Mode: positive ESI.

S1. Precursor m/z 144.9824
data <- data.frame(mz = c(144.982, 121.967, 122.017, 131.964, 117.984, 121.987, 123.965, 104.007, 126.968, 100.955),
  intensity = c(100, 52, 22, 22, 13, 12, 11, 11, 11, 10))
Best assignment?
Likely inorganic or metal-containing ion. This scan alone may not settle the call. Confidence 0.64. Observed at 7.0 min.

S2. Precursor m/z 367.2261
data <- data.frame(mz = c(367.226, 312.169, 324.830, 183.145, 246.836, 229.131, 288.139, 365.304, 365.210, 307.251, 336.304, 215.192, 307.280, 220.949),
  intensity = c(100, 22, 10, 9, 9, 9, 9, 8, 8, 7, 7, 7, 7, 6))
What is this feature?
Tentative composition C24H31O3+. This scan alone may not settle the call. Observed at 7.0 min.

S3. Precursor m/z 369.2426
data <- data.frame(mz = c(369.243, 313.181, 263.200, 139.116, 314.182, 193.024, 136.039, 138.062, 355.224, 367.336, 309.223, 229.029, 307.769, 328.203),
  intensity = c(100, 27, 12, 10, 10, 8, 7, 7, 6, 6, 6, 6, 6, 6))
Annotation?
Tentative composition C24H33O3+. Observed at 7.0 min.

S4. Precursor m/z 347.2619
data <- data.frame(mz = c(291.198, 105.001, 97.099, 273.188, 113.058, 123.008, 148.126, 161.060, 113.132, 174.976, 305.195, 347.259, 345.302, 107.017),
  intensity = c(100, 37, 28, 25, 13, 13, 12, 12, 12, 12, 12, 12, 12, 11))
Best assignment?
Tentative composition C19H39O3S+. Confidence 0.60. Observed at 7.1 min.
Assigned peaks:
m/z 347.259 C19H39O3S+ precursor
m/z 291.198 C15H31O3S+
m/z 273.188 C15H29O2S+
m/z 113.132 C8H17+
m/z 105.001 C3H5O2S+

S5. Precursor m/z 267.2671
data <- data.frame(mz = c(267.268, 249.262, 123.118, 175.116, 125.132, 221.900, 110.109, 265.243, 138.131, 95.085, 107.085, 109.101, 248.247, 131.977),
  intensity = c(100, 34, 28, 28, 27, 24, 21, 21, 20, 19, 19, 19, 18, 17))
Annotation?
Ion formula C18H35O+; adduct and structure open. This scan alone may not settle the call. Observed at 7.1 min.

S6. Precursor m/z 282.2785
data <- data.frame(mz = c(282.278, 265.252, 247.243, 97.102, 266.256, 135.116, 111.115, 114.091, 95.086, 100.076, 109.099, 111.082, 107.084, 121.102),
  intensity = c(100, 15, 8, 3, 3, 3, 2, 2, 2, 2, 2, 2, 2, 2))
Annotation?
A weak lead: FA 18:1 amide, C18H35NO, [M+H]+. Confidence 0.61. Observed at 7.2 min.
Assigned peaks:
m/z 282.278 C18H36NO+ precursor
m/z 265.252 C18H33O+
m/z 247.243 C18H31+
m/z 135.116 C10H15+
m/z 121.102 C9H13+
m/z 114.091 C6H12NO+
m/z 100.076 C5H10NO+
m/z 97.102 C7H13+
m/z 95.086 C7H11+

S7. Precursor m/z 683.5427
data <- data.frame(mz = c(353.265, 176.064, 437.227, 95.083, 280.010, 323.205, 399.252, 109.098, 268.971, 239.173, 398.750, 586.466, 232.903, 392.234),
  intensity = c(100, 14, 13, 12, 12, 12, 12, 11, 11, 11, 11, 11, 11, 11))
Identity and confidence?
Tentative composition C38H76NaO8+. Observed at 7.2 min.

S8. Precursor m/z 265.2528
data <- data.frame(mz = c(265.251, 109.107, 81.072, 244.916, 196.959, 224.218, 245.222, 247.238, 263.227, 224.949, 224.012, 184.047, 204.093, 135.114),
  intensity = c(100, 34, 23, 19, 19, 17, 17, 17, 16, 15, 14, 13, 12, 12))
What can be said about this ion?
Ion formula C18H33O+; adduct and structure open. This scan alone may not settle the call. Much of the strong signal is not assigned to this ion. Observed at 7.2 min.

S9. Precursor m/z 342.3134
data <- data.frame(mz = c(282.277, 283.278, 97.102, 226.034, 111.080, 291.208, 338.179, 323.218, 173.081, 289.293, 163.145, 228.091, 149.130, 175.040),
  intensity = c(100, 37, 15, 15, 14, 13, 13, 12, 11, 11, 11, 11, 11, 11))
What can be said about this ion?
Fragments with one fitting formula: 97.102 C7H13+. Observed at 7.2 min.

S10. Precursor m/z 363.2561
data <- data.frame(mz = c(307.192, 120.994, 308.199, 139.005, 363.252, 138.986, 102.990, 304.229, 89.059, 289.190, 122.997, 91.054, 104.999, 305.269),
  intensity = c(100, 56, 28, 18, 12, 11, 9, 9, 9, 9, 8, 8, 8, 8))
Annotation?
Ion C19H39O4S+, likely [M+H]+ of C19H38O4S; structure open. This scan alone may not settle the call. Confidence 0.81. Observed at 7.3 min.
Assigned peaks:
m/z 363.252 C19H39O4S+ precursor
m/z 307.192 C15H31O4S+
m/z 305.269 C17H37O4+
m/z 139.005 C3H7O4S+
m/z 91.054 C7H7+

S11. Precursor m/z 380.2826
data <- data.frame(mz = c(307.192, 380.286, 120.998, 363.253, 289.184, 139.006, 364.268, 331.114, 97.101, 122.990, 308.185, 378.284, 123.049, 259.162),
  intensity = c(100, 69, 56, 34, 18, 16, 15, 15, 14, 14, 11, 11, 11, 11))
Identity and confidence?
Tentative composition C19H42NO4S+. This ion alone may not settle the call. Observed at 7.3 min.

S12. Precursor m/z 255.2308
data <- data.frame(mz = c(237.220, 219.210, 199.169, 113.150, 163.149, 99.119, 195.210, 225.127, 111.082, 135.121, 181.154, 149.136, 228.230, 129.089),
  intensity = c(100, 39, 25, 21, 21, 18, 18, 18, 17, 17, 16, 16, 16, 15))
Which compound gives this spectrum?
Tentative composition C16H31O2+. Much of the strong signal is not assigned to this ion. Observed at 7.3 min.

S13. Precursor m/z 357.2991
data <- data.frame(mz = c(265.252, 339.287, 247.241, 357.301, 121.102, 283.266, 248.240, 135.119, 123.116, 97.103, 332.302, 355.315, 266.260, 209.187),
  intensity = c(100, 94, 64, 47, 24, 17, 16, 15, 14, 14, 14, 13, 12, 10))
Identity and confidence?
Ion C21H41O4+, likely [M+H]+ of C21H40O4; structure open. Confidence 0.82. Observed at 7.3 min.
Assigned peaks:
m/z 357.301 C21H41O4+ precursor
m/z 339.287 C21H39O3+
m/z 265.252 C18H33O+
m/z 247.241 C18H31+
m/z 123.116 C9H15+

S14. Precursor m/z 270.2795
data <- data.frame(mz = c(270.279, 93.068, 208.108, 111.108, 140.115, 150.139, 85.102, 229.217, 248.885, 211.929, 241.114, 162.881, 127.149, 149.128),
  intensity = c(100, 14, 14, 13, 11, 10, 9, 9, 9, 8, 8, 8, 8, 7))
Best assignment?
Tentative composition C17H36NO+. Observed at 7.3 min.

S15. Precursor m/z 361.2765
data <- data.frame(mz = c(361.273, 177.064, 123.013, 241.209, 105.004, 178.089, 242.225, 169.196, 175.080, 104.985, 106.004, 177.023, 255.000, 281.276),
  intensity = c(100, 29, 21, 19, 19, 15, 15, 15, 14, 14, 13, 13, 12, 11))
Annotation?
Fragments with one fitting formula: 169.196 C12H25+. Observed at 7.3 min.

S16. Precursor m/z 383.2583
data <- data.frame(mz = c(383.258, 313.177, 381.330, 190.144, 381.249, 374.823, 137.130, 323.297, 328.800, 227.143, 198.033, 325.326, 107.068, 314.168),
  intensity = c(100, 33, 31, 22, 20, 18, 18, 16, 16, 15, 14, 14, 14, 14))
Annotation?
Tentative composition C25H35O3+. Much of the strong signal is not assigned to this ion. Observed at 7.3 min.

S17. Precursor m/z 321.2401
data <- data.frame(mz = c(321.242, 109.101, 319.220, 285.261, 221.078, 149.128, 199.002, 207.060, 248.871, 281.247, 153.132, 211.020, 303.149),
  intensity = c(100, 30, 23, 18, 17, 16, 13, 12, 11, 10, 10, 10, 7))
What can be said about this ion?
Tentative composition C18H34NaO3+. This ion alone may not settle the call. Observed at 7.4 min.

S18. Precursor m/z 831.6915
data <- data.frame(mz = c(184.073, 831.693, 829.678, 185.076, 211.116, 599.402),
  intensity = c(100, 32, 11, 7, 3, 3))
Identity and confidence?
Ion C47H96N2O7P+, likely [M+H]+ of C47H95N2O7P; structure open. Confidence 0.79. Observed at 7.4 min.
Assigned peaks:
m/z 831.693 C47H96N2O7P+ precursor
m/z 184.073 C5H15NO4P+

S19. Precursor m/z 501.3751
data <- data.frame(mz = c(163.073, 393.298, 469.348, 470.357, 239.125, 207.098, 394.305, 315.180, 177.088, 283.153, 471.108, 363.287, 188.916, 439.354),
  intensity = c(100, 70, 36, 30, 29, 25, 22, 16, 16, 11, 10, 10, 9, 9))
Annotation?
Tentative composition C24H49N6O5+. Confidence 0.51. Observed at 7.4 min.
Assigned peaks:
m/z 470.357 C23H46N6O4+•
m/z 469.348 C23H45N6O4+
m/z 393.298 C22H39N3O3+•
m/z 315.180 C14H25N3O5+•
m/z 283.153 C15H23O5+
m/z 239.125 C9H15N6O2+
m/z 177.088 C7H9N6+
m/z 163.073 C6H7N6+

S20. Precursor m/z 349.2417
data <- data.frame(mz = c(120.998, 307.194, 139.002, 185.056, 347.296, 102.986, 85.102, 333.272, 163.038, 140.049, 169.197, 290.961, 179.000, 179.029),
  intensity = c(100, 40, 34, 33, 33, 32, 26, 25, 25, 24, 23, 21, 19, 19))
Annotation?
Mass differences fit C3H6 to 307.194. Fragments with one fitting formula: 85.102 C6H13+. Observed at 7.5 min.

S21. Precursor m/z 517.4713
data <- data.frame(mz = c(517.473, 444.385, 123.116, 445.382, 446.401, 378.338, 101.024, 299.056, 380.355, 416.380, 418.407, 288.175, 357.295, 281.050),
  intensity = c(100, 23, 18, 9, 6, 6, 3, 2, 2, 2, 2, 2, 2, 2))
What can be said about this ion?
Tentative formulas, best first: C33H61N2O2+, score 0.21. Observed at 7.5 min.

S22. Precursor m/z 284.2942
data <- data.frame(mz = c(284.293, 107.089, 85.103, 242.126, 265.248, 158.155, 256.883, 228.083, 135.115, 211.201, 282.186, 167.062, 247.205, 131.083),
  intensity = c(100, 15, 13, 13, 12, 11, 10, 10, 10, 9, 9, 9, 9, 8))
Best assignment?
Tentative composition C18H38NO+. Observed at 7.5 min.

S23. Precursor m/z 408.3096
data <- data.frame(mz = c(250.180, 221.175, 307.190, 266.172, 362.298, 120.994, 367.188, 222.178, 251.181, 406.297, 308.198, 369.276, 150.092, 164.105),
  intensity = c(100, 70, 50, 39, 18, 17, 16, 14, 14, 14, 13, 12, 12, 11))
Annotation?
Tentative composition C24H42NO4+. This scan alone may not settle the call. Confidence 0.83. Observed at 7.5 min.
Assigned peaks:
m/z 308.198 C18H28O4+•
m/z 307.190 C18H27O4+
m/z 250.180 C15H24NO2+
m/z 221.175 C11H25O4+
m/z 150.092 C9H12NO+

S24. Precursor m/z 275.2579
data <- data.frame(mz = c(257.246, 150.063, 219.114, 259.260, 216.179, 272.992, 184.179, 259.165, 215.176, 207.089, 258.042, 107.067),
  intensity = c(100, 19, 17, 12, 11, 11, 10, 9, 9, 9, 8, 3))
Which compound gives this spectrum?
Tentative composition C16H35O3+. May be an in-source fragment. Confidence 0.76. Observed at 7.5 min.
Assigned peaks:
m/z 257.246 C16H33O2+

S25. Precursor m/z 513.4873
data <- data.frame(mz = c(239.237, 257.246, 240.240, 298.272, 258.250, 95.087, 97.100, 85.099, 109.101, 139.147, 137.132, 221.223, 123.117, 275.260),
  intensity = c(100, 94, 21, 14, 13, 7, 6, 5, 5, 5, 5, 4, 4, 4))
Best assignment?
Tentative composition C32H65O4+. This scan alone may not settle the call. Confidence 0.82. Observed at 7.6 min.
Assigned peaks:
m/z 257.246 C16H33O2+
m/z 239.237 C16H31O+
m/z 137.132 C10H17+
m/z 123.117 C9H15+
m/z 109.101 C8H13+
m/z 97.100 C7H13+

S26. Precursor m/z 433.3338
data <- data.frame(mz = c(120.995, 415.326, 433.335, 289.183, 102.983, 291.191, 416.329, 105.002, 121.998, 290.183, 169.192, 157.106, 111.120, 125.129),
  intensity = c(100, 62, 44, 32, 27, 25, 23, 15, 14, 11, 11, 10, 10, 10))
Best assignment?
Tentative composition C27H45O4+. The call may need more than this one scan. Much of the strong signal is not assigned to this ion. Observed at 7.6 min.

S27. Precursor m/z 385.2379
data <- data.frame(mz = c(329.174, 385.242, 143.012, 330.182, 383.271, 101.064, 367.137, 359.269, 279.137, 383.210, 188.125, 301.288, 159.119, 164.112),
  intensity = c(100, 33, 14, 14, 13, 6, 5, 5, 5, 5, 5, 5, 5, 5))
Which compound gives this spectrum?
Tentative composition C24H33O4+. Confidence 0.81. Observed at 7.6 min.
Assigned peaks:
m/z 330.182 C20H26O4+•
m/z 329.174 C20H25O4+

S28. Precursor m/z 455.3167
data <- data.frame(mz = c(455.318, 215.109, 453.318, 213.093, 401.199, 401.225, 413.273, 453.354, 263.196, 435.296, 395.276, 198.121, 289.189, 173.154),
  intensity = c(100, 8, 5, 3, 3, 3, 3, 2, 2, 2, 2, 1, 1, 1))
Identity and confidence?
Tentative composition C29H43O4+. Observed at 7.6 min.

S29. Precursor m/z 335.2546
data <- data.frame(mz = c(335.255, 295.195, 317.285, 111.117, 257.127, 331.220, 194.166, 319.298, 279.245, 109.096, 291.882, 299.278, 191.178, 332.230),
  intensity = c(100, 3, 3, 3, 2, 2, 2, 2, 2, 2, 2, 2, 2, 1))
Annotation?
Tentative composition C19H36NaO3+. This ion alone may not settle the call. Observed at 7.6 min.

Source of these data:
Source: Homo sapiens
Acquired on: maXis
Preparation in this study: Saliva extracted with methanol-water (4:1); reverse-phase C18 LC-MS/MS, positive electrospray ionisation, maXis QTOF; features processed with MZmine2 and GNPS.
Sample metadata: method: C18 reverse phase, ESI positive, maXis; dentition stage: Mixed; material: saliva; clinical group: severe dental caries; extract: methanol-water (4:1)
Title: Children Saliva
Tags: Saliva Childhood Caries Health
